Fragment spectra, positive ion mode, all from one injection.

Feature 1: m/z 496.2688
m=88.0390;h=15 [C3H6NO2+]  m=98.9837;h=7 [H4O4P+]  m=106.0503;h=9 [C3H8NO3+]  m=125.0970;h=4  m=155.0098;h=10 [C3H8O5P+]  m=173.0188;h=8  m=219.2124;h=3  m=237.2207;h=5 [C16H29O+]  m=260.0518;h=6 [C6H15NO8P+]  m=311.2588;h=100 [C19H35O3+ (loss of C3H8NO6P)]  m=312.2643;h=17  m=324.2547;h=9 [C19H34NO3+ (loss of C3H9O6P)]  m=391.2236;h=9 [C19H36O6P+ (loss of C3H7NO3)]  m=392.2296;h=3
Assignment: A weak lead: LPS 16:1, C22H42NO9P, [M+H]+. Eluted at 4.3 min.

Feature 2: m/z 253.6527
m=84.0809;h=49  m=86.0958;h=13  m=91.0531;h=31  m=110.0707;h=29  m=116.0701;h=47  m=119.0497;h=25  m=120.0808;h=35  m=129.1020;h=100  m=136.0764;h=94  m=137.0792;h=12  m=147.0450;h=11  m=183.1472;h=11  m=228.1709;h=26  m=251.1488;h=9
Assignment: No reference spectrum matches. No formula scored well. Eluted at 2.2 min.

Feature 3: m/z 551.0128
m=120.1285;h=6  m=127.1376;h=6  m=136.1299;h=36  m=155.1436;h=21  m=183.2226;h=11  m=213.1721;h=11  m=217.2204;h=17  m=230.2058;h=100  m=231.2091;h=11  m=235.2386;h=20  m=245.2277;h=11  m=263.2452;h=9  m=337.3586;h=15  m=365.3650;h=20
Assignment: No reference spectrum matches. No formula scored well. Low-mass fragments fit 155.1436 C10H19O+. Eluted at 2.7 min.

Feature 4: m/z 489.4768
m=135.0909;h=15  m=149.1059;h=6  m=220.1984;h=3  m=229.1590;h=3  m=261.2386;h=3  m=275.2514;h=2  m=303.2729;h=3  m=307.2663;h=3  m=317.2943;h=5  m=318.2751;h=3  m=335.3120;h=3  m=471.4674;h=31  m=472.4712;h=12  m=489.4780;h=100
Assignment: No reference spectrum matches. Tentative formulas, best first: C32H61N2O+, score 0.92. Top candidate: [M+H]+ of C32H60N2O. If C32H61N2O+: main product ions: 471.4674 C32H59N2+, 317.2943 C21H37N2+, 229.1590 C16H21O+, 135.0909 C8H11N2+. Mass differences fit H2O to 471.4674. Eluted at 9.3 min.

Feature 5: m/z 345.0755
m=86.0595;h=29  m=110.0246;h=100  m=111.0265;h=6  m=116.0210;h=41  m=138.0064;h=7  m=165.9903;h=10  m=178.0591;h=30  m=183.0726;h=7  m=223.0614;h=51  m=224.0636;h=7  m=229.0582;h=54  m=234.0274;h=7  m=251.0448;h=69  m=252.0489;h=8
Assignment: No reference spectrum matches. Tentative formulas, best first: C13H17N2O7S+, score 0.21. Low-mass fragments fit 110.0246 C5H4NO2+, 86.0595 C4H8NO+. Eluted at 2.6 min.

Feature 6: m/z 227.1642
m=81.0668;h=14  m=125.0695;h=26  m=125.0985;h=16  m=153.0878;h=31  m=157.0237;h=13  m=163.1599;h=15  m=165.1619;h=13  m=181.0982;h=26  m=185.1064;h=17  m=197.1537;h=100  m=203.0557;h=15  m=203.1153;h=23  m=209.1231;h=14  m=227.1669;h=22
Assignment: Ion C13H23O3+, likely [M+H]+ of C13H22O3; structure open. Some main peaks are unassigned, so the spectrum may be mixed. Eluted at 3.4 min.

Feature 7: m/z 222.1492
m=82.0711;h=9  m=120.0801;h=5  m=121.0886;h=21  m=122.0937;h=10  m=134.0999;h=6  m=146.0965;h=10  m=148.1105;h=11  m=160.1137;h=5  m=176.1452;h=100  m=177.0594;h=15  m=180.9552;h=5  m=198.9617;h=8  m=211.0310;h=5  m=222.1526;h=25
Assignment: The ion is C13H20NO2+. Eluted at 3.6 min.

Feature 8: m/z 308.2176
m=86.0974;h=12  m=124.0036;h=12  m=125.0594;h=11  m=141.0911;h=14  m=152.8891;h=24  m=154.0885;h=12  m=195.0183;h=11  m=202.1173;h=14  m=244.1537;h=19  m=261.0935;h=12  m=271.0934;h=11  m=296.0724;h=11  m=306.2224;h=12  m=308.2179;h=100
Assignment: Tentative composition C16H31NNaO3+. This ion alone may not settle the call. Eluted at 4.5 min.

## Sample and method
Study organism: Homo sapiens
Instrument: maXis
Setting: anaerobic
Extract: SPE, 100% methanol elution
Medium: tryptic soy broth
Material: culture supernatant
Method: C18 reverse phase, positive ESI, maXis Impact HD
Data set: HMP cultures full set
Tags: bacteria, cultures, gut
Repository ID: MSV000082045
